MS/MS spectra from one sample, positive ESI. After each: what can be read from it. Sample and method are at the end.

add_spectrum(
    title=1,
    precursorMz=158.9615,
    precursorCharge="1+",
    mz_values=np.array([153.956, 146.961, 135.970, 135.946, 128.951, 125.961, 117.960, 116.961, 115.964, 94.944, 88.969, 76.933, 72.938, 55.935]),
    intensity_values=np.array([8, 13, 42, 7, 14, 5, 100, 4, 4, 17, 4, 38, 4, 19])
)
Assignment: Likely inorganic or metal-containing ion. Confidence 0.80. Retention 6.6 min.

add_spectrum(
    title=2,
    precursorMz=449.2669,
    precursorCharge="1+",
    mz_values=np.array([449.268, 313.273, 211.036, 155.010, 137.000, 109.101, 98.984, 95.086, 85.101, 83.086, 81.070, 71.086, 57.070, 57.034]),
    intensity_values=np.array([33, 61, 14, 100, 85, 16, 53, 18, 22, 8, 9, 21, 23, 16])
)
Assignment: Ion C22H42O7P+, likely [M+H]+ of C22H41O7P; structure open. Another ion of the same compound would help confirm this. Confidence 0.79. Retention 6.6 min.
Peak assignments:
- 449.268 C22H42O7P+ (precursor)
- 313.273 C19H37O3+
- 211.036 C6H12O6P+
- 155.010 C3H8O5P+
- 137.000 C3H6O4P+
- 109.101 C8H13+
- 98.984 H4O4P+
- 95.086 C7H11+
- 85.101 C6H13+
- 83.086 C6H11+
- 81.070 C6H9+
- 71.086 C5H11+
- 57.070 C4H9+
- 57.034 C3H5O+

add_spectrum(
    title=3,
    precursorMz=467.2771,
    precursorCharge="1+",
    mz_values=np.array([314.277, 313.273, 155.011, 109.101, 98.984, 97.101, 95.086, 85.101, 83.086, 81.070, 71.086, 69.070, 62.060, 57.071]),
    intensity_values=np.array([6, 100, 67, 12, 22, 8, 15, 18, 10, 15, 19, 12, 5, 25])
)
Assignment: Best ion formula, uncertain: C22H44O8P+. Likely class: Glycerophospholipids. Confidence 0.68. Retention 6.6 min.
Peak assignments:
- 313.273 C19H37O3+
- 155.011 C3H8O5P+
- 109.101 C8H13+
- 98.984 H4O4P+
- 97.101 C7H13+
- 95.086 C7H11+
- 85.101 C6H13+
- 83.086 C6H11+
- 81.070 C6H9+
- 71.086 C5H11+
- 69.070 C5H9+
- 57.071 C4H9+

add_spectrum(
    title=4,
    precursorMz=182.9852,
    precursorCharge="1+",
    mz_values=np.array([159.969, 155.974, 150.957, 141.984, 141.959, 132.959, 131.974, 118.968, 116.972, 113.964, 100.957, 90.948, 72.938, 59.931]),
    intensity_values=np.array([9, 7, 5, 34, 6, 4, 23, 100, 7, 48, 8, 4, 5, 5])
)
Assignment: Likely inorganic or metal-containing ion. Confidence 0.80. Retention 6.6 min.

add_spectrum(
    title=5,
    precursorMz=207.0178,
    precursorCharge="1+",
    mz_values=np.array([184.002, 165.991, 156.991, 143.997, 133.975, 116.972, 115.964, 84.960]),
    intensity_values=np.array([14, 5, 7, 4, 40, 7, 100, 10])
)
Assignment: Likely inorganic or metal-containing ion. Confidence 0.80. Retention 6.7 min.

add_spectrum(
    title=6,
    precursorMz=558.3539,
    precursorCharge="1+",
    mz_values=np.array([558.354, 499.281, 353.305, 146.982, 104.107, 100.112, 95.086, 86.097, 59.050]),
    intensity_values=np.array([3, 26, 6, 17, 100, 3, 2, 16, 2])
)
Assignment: A weak lead: LPC 19:1, C27H54NO7P, [M+Na]+. Confidence 0.50. Retention 6.7 min.
Peak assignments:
- 558.354 C27H54NNaO7P+ (precursor)
- 499.281 C24H45NaO7P+
- 353.305 C22H41O3+
- 146.982 C2H5NaO4P+
- 104.107 C5H14NO+
- 86.097 C5H12N+

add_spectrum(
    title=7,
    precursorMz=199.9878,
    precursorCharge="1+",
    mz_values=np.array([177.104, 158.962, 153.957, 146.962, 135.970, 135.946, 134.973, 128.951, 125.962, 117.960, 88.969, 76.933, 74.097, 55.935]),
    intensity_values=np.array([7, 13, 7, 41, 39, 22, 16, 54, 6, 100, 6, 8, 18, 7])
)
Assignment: Likely inorganic or metal-containing ion. Confidence 0.80. Retention 6.7 min.

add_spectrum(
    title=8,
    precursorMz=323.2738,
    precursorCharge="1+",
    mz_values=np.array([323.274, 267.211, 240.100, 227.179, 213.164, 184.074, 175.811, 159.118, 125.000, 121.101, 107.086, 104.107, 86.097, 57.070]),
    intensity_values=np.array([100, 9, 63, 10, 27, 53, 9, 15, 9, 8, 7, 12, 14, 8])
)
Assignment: Losses from the precursor: C4H8 to 267.211. Small ions: 159.118 C12H15+, 121.101 C9H13+, 107.086 C8H11+, 104.107 C5H14NO+, 86.097 C5H12N+, 57.070 C4H9+. Often a marker: 104.107 (choline); isomers are possible. No confident formula. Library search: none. Retention 6.7 min.

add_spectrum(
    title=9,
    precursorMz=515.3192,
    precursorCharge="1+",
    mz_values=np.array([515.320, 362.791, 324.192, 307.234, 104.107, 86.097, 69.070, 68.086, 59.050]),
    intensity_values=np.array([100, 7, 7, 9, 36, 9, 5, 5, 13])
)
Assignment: Small ions: 104.107 C5H14NO+, 86.097 C5H12N+, 69.070 C5H9+, 59.050 C3H7O+. Often a marker: 104.107 (choline), 86.097 (leucine or isoleucine immonium); isomers are possible. No confident formula. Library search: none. Retention 6.7 min.

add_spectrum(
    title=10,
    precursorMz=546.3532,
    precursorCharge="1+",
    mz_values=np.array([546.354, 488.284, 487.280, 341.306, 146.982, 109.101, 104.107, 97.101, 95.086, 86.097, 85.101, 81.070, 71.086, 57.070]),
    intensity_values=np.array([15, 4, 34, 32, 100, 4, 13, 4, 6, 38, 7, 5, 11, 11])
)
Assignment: Ion C26H54NNaO7P+, likely [M+Na]+ of C26H54NO7P; structure open. Likely class: Glycerophospholipids. Confidence 1.00. Retention 6.7 min.
Peak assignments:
- 546.354 C26H54NNaO7P+ (precursor)
- 487.280 C23H45NaO7P+
- 341.306 C21H41O3+
- 146.982 C2H5NaO4P+
- 109.101 C8H13+
- 104.107 C5H14NO+
- 97.101 C7H13+
- 95.086 C7H11+
- 86.097 C5H12N+
- 85.101 C6H13+
- 81.070 C6H9+
- 71.086 C5H11+
- 57.070 C4H9+

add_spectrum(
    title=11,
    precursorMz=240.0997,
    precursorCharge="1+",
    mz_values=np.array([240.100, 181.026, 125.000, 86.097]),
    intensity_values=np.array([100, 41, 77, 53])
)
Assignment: Tentatively C[N+](C)(C)CCOP(=O)(O)OCCC=O or a related isomer (C8H19NO5P, [M]+). Likely class: Organic phosphoric acids and derivatives. Confidence 0.50. Retention 6.7 min.
Chance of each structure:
- 0.30 Glycero-3-phosphocholine, C[N+](C)(C)CCOP(=O)([O-])OCC(O)CO as [M+H-H2O]+
- 0.21 C[N+](C)(C)CCOP(=O)(O)OCCC=O as [M]+
- 0.06 C[N+](C)(C)CCOP(=O)([O-])OCC1CO1 as [M+H]+
- 0.06 2-oxopropyl 2-(trimethylazaniumyl)ethyl phosphate, CC(=O)COP(=O)([O-])OCC[N+](C)(C)C as [M]+
- 0.37 something else
Peak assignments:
- 240.100 C8H19NO5P+ (precursor)
- 181.026 C5H10O5P+
- 125.000 C2H6O4P+
- 86.097 C5H12N+

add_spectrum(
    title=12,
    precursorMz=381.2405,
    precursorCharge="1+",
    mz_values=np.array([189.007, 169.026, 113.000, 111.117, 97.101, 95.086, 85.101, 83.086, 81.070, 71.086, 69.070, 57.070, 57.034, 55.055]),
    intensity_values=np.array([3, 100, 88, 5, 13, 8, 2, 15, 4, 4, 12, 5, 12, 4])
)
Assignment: Best ion formula, uncertain: C23H34NaO3+. Another ion of the same compound would help confirm this. Confidence 0.69. Retention 6.7 min.
Peak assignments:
- 169.026 C9H6NaO2+
- 111.117 C8H15+
- 97.101 C7H13+
- 95.086 C7H11+
- 83.086 C6H11+
- 81.070 C6H9+
- 71.086 C5H11+
- 69.070 C5H9+
- 57.070 C4H9+
- 57.034 C3H5O+

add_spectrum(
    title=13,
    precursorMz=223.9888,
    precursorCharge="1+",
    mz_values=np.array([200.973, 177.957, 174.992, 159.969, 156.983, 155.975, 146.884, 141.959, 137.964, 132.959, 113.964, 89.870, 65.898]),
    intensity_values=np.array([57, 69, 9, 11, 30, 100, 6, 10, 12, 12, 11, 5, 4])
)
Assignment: Likely inorganic or metal-containing ion. Confidence 0.80. Retention 6.8 min.

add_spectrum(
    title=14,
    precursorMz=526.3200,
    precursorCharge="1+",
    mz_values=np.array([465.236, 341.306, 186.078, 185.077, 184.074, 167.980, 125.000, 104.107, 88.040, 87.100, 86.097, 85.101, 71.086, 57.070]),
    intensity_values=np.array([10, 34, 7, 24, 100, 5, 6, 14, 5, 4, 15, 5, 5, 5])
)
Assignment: Small ions: 104.107 C5H14NO+, 88.040 C3H6NO2+, 86.097 C5H12N+, 85.101 C6H13+, 71.086 C5H11+, 57.070 C4H9+. No confident formula. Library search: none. Retention 6.8 min.

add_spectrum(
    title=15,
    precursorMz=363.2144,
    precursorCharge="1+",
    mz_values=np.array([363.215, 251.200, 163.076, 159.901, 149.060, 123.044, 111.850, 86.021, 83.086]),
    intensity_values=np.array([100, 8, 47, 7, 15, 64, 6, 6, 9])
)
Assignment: Best ion formula, uncertain: C19H32NaO5+. Another ion of the same compound would help confirm this. Confidence 0.75. Retention 6.8 min.
Peak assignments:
- 363.215 C19H32NaO5+ (precursor)
- 251.200 C14H28NaO2+
- 163.076 C10H11O2+
- 149.060 C9H9O2+
- 123.044 C7H7O2+
- 83.086 C6H11+

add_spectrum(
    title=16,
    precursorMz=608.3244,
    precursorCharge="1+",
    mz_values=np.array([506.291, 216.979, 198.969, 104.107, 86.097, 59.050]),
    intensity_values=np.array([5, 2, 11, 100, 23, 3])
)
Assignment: Small ions: 104.107 C5H14NO+, 86.097 C5H12N+. Often a marker: 104.107 (choline), 86.097 (leucine or isoleucine immonium); isomers are possible. No confident formula. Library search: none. Retention 6.8 min.

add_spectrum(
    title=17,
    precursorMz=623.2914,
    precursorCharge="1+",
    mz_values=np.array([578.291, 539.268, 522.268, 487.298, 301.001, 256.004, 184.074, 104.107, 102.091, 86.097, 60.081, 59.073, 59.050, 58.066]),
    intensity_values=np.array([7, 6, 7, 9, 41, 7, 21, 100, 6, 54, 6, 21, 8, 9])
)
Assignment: Small ions: 104.107 C5H14NO+, 102.091 C5H12NO+, 86.097 C5H12N+, 60.081 C3H10N+, 59.050 C3H7O+, 58.066 C3H8N+. Often a marker: 104.107 (choline); isomers are possible. No confident formula. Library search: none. Retention 6.8 min.

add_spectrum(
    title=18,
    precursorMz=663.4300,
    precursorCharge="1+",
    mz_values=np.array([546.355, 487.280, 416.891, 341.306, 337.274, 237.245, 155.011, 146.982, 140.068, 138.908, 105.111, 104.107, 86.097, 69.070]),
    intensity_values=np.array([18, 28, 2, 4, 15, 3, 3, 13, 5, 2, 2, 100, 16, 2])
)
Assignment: Small ions: 104.107 C5H14NO+, 86.097 C5H12N+. Often a marker: 104.107 (choline), 86.097 (leucine or isoleucine immonium); isomers are possible. No confident formula. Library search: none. Retention 6.9 min.

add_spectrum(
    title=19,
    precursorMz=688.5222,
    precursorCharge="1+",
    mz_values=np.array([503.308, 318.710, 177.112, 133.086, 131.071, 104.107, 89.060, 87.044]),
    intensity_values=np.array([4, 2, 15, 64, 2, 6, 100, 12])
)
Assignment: Ion C34H74NO12+, likely [M+NH4]+ of C34H70O12; structure open. Likely class: Organooxygen compounds. Confidence 0.88. Retention 6.9 min.
Chance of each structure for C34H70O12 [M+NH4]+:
- 0.36 CCCCCCCCCCCCOCCOCCOCCOCCOCCOCCOCCOCCOCCOCCOCCO
- 0.04 CCCCCCCCCCC(C)OCCOCCOCCOCCOCCOCCOCCOCCOCCOCCOCCO (in silico)
- 0.60 something else
Peak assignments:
- 177.112 C8H17O4+
- 133.086 C6H13O3+
- 89.060 C4H9O2+
- 87.044 C4H7O2+

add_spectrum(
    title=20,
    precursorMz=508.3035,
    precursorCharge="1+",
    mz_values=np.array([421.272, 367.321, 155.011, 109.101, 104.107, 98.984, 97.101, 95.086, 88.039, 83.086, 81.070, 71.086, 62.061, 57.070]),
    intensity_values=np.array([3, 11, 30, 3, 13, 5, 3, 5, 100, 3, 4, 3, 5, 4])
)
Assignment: Best ion formula, uncertain: C24H47NO8P+. Likely class: Glycerophospholipids. Confidence 0.81. Retention 6.9 min.
Peak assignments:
- 367.321 C23H43O3+
- 155.011 C3H8O5P+
- 104.107 C5H14NO+
- 98.984 H4O4P+
- 95.086 C7H11+
- 88.039 C3H6NO2+
- 81.070 C6H9+
- 62.061 C2H8NO+
- 57.070 C4H9+

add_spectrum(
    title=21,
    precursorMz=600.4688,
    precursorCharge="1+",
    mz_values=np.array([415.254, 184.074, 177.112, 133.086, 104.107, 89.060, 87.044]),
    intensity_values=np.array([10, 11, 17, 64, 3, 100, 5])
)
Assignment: Likely Polidocanol, CCCCCCCCCCCCOCCOCCOCCOCCOCCOCCOCCOCCOCCO or a close isomer (C30H62O10, [M+NH4]+). Likely class: Organooxygen compounds. Confidence 0.86. Retention 6.9 min.
Chance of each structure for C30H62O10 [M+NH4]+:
- 0.86 Polidocanol, CCCCCCCCCCCCOCCOCCOCCOCCOCCOCCOCCOCCOCCO
- 0.14 something else
Peak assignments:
- 415.254 C18H39O10+
- 184.074 C9H12O4+•
- 177.112 C8H17O4+
- 133.086 C6H13O3+
- 89.060 C4H9O2+
- 87.044 C4H7O2+

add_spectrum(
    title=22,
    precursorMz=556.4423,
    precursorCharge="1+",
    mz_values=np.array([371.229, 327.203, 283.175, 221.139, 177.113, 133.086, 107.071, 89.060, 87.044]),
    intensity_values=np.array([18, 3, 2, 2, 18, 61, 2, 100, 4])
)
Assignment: Likely Octaethylene glycol monododecyl ether, CCCCCCCCCCCCOCCOCCOCCOCCOCCOCCOCCOCCO or a close isomer (C28H58O9, [M+NH4]+). Likely class: Organooxygen compounds. Confidence 0.74. Retention 6.9 min.
Chance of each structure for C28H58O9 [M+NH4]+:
- 0.74 Octaethylene glycol monododecyl ether, CCCCCCCCCCCCOCCOCCOCCOCCOCCOCCOCCOCCO
- 0.26 something else
Peak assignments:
- 371.229 C16H35O9+
- 177.113 C8H17O4+
- 133.086 C6H13O3+
- 89.060 C4H9O2+
- 87.044 C4H7O2+

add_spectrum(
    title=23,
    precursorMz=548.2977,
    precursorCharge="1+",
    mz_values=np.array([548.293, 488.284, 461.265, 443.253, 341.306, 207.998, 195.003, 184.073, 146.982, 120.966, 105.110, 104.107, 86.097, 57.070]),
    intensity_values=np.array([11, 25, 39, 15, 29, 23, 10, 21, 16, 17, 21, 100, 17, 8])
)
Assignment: A weak lead: LPS 18:0, C24H48NO9P, [M+Na]+. Confidence 0.67. Retention 6.9 min.
Peak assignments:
- 548.293 C24H48NNaO9P+ (precursor)
- 461.265 C21H43NaO7P+
- 443.253 C21H41NaO6P+
- 341.306 C21H41O3+
- 207.998 C3H8NNaO6P+
- 195.003 C3H9NaO6P+
- 146.982 C2H5NaO4P+
- 104.107 C5H14NO+
- 86.097 C5H12N+
- 57.070 C4H9+

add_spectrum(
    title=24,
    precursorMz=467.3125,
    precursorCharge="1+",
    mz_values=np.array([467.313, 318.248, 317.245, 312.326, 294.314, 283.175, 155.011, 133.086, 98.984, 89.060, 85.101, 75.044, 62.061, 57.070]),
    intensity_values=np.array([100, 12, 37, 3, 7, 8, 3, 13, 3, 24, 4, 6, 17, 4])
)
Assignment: Best ion formula, uncertain: C28H44NaO4+. A better scan would help confirm this. Confidence 0.73. Retention 6.9 min.
Peak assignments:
- 467.313 C28H44NaO4+ (precursor)
- 317.245 C19H34NaO2+
- 85.101 C6H13+
- 75.044 C3H7O2+
- 57.070 C4H9+

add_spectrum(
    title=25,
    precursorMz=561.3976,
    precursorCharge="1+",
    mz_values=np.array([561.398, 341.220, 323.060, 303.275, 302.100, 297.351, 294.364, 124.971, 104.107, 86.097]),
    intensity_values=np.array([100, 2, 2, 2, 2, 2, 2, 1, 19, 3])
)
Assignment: Small ions: 104.107 C5H14NO+, 86.097 C5H12N+. Often a marker: 104.107 (choline), 86.097 (leucine or isoleucine immonium); isomers are possible. No confident formula. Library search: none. Retention 6.9 min.

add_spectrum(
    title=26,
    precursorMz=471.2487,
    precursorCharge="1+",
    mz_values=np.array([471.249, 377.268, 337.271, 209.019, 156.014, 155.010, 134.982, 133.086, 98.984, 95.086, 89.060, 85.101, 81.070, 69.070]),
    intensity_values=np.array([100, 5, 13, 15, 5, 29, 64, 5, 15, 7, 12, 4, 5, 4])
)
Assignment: Tentatively CCCCCC=CCC=CCCCCCCCC(=O)OCC(O)COP(=O)(O)OC or a related isomer (C22H41O7P, [M+Na]+). Confidence 0.65. Retention 6.9 min.
Chance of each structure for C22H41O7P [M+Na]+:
- 0.65 CCCCCC=CCC=CCCCCCCCC(=O)OCC(O)COP(=O)(O)OC
- 0.03 CCCCCC=CCC=CCCCCCCCC(=O)OC(CO)COP(=O)(O)OC (in silico)
- 0.32 something else
Peak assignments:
- 471.249 C22H41NaO7P+ (precursor)
- 337.271 C19H38NaO3+
- 209.019 C4H11NaO6P+
- 134.982 CH5NaO4P+
- 133.086 C6H13O3+
- 95.086 C7H11+
- 89.060 C4H9O2+
- 85.101 C6H13+
- 81.070 C6H9+
- 69.070 C5H9+

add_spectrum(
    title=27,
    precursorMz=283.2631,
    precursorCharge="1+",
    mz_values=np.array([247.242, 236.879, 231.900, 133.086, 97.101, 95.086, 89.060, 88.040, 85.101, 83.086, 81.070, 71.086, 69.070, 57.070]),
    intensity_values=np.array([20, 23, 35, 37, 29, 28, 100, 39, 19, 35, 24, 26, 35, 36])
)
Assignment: A weak lead: FA 18:1, C18H34O2, [M+H]+. Confidence 0.51. Retention 6.9 min.
Peak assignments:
- 247.242 C18H31+
- 97.101 C7H13+
- 95.086 C7H11+
- 85.101 C6H13+
- 83.086 C6H11+
- 81.070 C6H9+
- 71.086 C5H11+
- 69.070 C5H9+
- 57.070 C4H9+

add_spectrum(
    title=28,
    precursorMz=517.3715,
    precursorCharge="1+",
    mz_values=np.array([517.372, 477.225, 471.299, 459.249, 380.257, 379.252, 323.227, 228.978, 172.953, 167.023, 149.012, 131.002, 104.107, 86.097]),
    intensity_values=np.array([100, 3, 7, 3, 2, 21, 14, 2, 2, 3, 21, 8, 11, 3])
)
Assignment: Small ions: 104.107 C5H14NO+, 86.097 C5H12N+. Often a marker: 104.107 (choline); isomers are possible. No confident formula. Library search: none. Retention 7.0 min.

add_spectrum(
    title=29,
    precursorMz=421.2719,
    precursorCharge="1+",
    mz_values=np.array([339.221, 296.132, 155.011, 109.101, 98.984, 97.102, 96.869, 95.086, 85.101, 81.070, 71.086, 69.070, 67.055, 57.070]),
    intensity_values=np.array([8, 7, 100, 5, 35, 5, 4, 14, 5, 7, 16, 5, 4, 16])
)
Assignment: Best ion formula, uncertain: C21H42O6P+. Confidence 0.74. Retention 7.0 min.
Chance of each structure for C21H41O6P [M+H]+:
- 0.41 CPA(18:0/0:0), CCCCCCCCCCCCCCCCCC(=O)OCC1COP(=O)(O)O1
- 0.59 something else
Peak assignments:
- 155.011 C3H8O5P+
- 109.101 C8H13+
- 98.984 H4O4P+
- 97.102 C7H13+
- 95.086 C7H11+
- 85.101 C6H13+
- 81.070 C6H9+
- 71.086 C5H11+
- 69.070 C5H9+
- 57.070 C4H9+

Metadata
Organism: Mus musculus
Acquired on: Q Exactive
Method: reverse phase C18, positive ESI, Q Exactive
Material: caecum
Extract: methanol-water (1:1)
Study: ABX 3D Mouse Plates 1-16
